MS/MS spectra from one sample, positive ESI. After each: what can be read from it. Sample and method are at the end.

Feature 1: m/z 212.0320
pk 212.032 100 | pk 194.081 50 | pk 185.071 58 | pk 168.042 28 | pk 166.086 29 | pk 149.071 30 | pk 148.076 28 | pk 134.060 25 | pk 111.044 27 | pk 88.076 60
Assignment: Composition C10H7NNaO3+; not identified further. Another ion of the same compound would help confirm this. tR 69 s.

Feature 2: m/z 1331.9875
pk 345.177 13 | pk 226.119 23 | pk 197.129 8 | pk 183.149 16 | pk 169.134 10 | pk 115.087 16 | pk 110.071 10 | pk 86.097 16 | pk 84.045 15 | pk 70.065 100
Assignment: By mass alone: 169.134 C9H17N2O+, 115.087 C5H11N2O+, 110.071 C5H8N3+, 86.097 C5H12N+, 84.045 C4H6NO+, 70.065 C4H8N+. Often a marker: 86.097 (leucine or isoleucine immonium), 84.045 (glutamate or glutamine fragment), 70.065 (proline immonium); isomers are possible. tR 224 s.

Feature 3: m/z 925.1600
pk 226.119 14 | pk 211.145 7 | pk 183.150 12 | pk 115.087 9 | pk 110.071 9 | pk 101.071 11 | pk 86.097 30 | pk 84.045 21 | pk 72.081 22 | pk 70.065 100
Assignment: By mass alone: 115.087 C5H11N2O+, 110.071 C5H8N3+, 101.071 C4H9N2O+, 86.097 C5H12N+, 84.045 C4H6NO+, 72.081 C4H10N+, 70.065 C4H8N+. Often a marker: 86.097 (leucine or isoleucine immonium), 84.045 (glutamate or glutamine fragment), 70.065 (proline immonium); isomers are possible. tR 226 s.

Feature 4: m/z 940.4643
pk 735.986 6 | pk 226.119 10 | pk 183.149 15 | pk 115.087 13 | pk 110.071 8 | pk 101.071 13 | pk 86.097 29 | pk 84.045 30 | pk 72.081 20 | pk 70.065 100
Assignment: By mass alone: 115.087 C5H11N2O+, 110.071 C5H8N3+, 101.071 C4H9N2O+, 86.097 C5H12N+, 84.045 C4H6NO+, 72.081 C4H10N+, 70.065 C4H8N+. Often a marker: 86.097 (leucine or isoleucine immonium), 84.045 (glutamate or glutamine fragment), 70.065 (proline immonium); isomers are possible. tR 237 s.

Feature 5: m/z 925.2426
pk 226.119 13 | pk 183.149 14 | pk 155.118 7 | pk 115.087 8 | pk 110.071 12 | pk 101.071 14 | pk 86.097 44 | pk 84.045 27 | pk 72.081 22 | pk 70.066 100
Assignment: By mass alone: 155.118 C8H15N2O+, 115.087 C5H11N2O+, 110.071 C5H8N3+, 101.071 C4H9N2O+, 86.097 C5H12N+, 84.045 C4H6NO+, 72.081 C4H10N+, 70.066 C4H8N+. Often a marker: 86.097 (leucine or isoleucine immonium), 84.045 (glutamate or glutamine fragment), 70.066 (proline immonium); isomers are possible. tR 238 s.

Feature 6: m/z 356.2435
pk 325.201 46 C18H29O5+ (CH5N lost) | pk 293.175 24 C17H25O4+ (C2H9NO lost) | pk 269.139 48 C14H21O5+ (C5H13N lost) | pk 238.116 15 | pk 237.112 100 | pk 220.935 28 | pk 209.117 35 C12H17O3+ | pk 164.071 18 C9H10NO2+ | pk 150.055 42 C8H8NO2+ | pk 90.977 26
Assignment: Ion formula probably C19H34NO5+. tR 301 s.

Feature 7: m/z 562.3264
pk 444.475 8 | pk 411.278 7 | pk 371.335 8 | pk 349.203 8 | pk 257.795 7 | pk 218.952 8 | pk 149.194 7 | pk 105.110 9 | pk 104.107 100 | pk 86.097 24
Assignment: By mass alone: 104.107 C5H14NO+, 86.097 C5H12N+. Often a marker: 104.107 (choline), 86.097 (leucine or isoleucine immonium); isomers are possible. tR 335 s.

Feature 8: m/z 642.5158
pk 257.248 21 C16H33O2+ | pk 133.086 12 C6H13O3+ | pk 117.091 17 C6H13O2+ | pk 97.101 10 C7H13+ | pk 89.060 100 C4H9O2+ | pk 87.044 10 C4H7O2+ | pk 85.101 41 C6H13+ | pk 73.065 18 C4H9O+ | pk 71.086 59 C5H11+ | pk 57.070 61 C4H9+
Assignment: C33H72NO10+; most likely C33H68O10 as [M+NH4]+. No structure assigned. Likely class: Organooxygen compounds. tR 383 s.
Chance of each structure for C33H68O10 [M+NH4]+: CCCCCCCCCCCCOCC(C)OCC(C)OCC(C)OCCOCCOCCOCCOCCOCCO (15%); CCCCCCCCCCCCCOCC(C)OCC(C)OCCOCCOCCOCCOCCOCCOCCO (6%); none of these (79%)

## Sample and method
Species: Homo sapiens
Instrument: Q Exactive
Material: human milk
